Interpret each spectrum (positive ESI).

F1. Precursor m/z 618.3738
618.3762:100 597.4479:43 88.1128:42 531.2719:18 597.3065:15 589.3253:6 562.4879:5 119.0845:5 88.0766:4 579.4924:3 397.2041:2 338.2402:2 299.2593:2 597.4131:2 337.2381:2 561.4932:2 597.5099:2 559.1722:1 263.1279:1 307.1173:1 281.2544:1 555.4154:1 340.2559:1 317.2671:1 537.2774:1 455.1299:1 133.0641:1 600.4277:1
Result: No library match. No formula scored well. Small ions: 88.1128 C5H14N+, 88.0766 C4H10NO+. RT = 171 s

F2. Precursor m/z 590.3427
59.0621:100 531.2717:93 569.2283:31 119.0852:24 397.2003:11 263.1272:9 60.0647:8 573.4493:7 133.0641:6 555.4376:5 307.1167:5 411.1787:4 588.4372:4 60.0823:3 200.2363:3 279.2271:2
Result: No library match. No formula scored well. Mass differences fit C3H9N to 531.2717. Small ions: 119.0852 C9H11+. RT = 169 s

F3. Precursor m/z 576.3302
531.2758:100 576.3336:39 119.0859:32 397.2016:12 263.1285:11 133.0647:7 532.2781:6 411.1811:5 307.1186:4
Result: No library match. Tentative formulas, best first: C35H46NO6+, score 0.41; C28H51NO9P+, score 0.30. Mass differences fit C2H7N to 531.2758. Small ions: 119.0859 C9H11+. RT = 170 s

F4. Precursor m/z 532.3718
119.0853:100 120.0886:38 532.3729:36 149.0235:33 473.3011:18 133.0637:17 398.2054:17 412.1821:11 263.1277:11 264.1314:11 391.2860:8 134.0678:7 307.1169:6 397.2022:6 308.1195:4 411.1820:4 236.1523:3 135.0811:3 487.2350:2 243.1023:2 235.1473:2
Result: Best ion formula, uncertain: C26H56NNaO6P+. This ion alone may not settle the call. RT = 170 s

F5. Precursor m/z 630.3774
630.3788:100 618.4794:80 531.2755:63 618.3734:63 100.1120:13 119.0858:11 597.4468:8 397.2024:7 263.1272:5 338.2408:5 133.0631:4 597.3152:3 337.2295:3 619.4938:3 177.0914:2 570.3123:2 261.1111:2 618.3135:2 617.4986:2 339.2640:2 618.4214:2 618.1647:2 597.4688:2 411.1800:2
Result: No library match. No formula scored well. Small ions: 119.0858 C9H11+, 100.1120 C6H14N+. RT = 172 s

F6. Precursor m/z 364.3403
151.0963:100[C6H15O4+] 347.3155:29[C20H43O4+ (loss of NH3)] 364.3427:19[precursor] 89.0601:18 133.0857:7
Result: Likely 2-[2-(2-tetradecoxyethoxy)ethoxy]ethanol, CCCCCCCCCCCCCCOCCOCCOCCO or a close isomer (C20H42O4, [M+NH4]+). RT = 165 s.
Ranked candidates for C20H42O4 [M+NH4]+: 2-[2-(2-tetradecoxyethoxy)ethoxy]ethanol, CCCCCCCCCCCCCCOCCOCCOCCO (0.72); none of these (0.28)

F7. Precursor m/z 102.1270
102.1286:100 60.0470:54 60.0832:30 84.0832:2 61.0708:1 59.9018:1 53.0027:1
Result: Best ion formula, uncertain: C6H16N+. RT = 172 s

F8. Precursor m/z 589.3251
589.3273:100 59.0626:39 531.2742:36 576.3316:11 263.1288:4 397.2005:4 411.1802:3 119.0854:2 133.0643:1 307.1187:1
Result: Best ion formula, uncertain: C35H45N2O6+. This ion alone may not settle the call. RT = 171 s

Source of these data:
Run type: pooled QC
Study: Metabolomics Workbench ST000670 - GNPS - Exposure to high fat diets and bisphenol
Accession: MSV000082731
